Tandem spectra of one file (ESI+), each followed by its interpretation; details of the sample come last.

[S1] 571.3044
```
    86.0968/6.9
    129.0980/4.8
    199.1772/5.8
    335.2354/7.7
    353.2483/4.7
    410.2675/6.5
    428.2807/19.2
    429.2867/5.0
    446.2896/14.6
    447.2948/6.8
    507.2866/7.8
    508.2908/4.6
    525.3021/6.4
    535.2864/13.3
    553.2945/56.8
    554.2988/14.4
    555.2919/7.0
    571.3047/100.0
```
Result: Mass differences fit CH2O2 + H2O to 507.2866. No confident formula. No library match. Eluted at 3.5 min.

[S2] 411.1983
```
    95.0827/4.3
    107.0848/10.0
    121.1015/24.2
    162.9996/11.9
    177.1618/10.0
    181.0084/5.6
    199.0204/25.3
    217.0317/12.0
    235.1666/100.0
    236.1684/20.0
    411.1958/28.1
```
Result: The ion is C19H32NaO8+. This ion alone may not settle the call. Eluted at 3.5 min.

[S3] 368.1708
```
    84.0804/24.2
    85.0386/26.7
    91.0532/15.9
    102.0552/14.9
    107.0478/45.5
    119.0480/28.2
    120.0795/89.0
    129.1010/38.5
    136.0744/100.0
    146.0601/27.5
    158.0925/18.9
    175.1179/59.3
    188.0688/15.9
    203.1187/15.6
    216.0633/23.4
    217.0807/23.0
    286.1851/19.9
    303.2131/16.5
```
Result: Fragments with one fitting formula: 120.0795 C8H10N+, 91.0532 C7H7+, 85.0386 C3H5N2O+, 84.0804 C5H10N+. Often a marker: 120.0795 (phenylalanine immonium), 91.0532 (benzyl or tropylium), 84.0804 (lysine or pipecolate immonium); isomers are possible. No confident formula. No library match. Eluted at 2.9 min.

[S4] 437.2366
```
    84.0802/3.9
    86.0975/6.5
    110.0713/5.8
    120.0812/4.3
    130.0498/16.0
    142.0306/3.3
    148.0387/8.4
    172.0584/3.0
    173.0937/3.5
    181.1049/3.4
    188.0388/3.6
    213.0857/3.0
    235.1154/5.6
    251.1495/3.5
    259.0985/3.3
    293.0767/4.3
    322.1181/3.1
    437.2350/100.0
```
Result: Fragments with one fitting formula: 130.0498 C5H8NO3+, 84.0802 C5H10N+. Often a marker: 84.0802 (lysine or pipecolate immonium); isomers are possible. No confident formula. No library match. Eluted at 3.0 min.

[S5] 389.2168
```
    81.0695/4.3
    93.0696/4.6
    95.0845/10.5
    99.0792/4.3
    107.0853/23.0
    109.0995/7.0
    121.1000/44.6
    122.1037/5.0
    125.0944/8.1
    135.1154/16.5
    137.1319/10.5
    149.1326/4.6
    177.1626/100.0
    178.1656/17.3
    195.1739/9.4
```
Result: C19H33O8+; most likely C19H32O8 as [M+H]+. No structure assigned. (p = 0.85). Eluted at 3.5 min.
Assigned peaks: m/z 81.0695 C6H9+ | m/z 93.0696 C7H9+ | m/z 95.0845 C7H11+ | m/z 99.0792 C6H11O+ | m/z 107.0853 C8H11+ | m/z 109.0995 C8H13+ | m/z 121.1000 C9H13+ | m/z 125.0944 C8H13O+ | m/z 135.1154 C10H15+ | m/z 137.1319 C10H17+ | m/z 177.1626 C13H21+ | m/z 195.1739 C13H23O+

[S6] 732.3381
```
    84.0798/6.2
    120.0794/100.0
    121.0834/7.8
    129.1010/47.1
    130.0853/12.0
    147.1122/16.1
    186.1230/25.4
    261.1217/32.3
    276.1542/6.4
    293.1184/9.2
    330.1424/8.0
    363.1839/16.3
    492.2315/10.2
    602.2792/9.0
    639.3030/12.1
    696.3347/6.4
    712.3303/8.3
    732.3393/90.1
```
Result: Fragments with one fitting formula: 147.1122 C6H15N2O2+, 130.0853 C6H12NO2+, 120.0794 C8H10N+, 84.0798 C5H10N+. Often a marker: 120.0794 (phenylalanine immonium); isomers are possible. No confident formula. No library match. Eluted at 3.3 min.

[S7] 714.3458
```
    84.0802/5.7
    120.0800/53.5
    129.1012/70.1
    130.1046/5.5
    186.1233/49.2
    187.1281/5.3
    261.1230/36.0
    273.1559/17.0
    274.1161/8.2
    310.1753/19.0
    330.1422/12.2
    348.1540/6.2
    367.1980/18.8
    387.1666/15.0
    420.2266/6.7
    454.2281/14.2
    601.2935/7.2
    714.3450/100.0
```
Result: Fragments with one fitting formula: 129.1012 C6H13N2O+, 120.0800 C8H10N+, 84.0802 C5H10N+. Often a marker: 120.0800 (phenylalanine immonium); isomers are possible. No confident formula. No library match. Eluted at 3.2 min.

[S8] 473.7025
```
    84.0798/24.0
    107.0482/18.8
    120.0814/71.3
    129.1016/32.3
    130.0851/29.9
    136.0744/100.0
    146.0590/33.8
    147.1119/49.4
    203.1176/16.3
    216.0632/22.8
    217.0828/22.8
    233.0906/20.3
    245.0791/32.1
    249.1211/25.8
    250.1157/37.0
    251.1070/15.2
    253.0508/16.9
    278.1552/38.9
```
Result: Fragments with one fitting formula: 147.1119 C6H15N2O2+, 129.1016 C6H13N2O+, 84.0798 C5H10N+. Often a marker: 84.0798 (lysine or pipecolate immonium); isomers are possible. No confident formula. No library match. Eluted at 3.1 min.

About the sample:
Organism: Mus musculus
Instrument: maXis
Preparation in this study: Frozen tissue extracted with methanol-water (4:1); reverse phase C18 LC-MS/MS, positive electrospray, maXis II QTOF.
Study design: Mice on normal chow or a protein restricted diet were gavaged with one of three isotopically labeled conjugated bile acids (Leu-CA, Phe-CA, Tyr-CA). Liver, small intestine and colon were extracted and analysed by LC-MS/MS to follow bile acid metabolism across tissues and diets.
Run details: medium: protein restricted; method: C18 reverse phase, ESI positive, maXis II; extract: methanol-water (4:1); treatment: gavage of labeled Phe-CA; sex: female; material: small intestine; latitude and longitude as deposited: 32.88 N, 117.23 W
Dataset: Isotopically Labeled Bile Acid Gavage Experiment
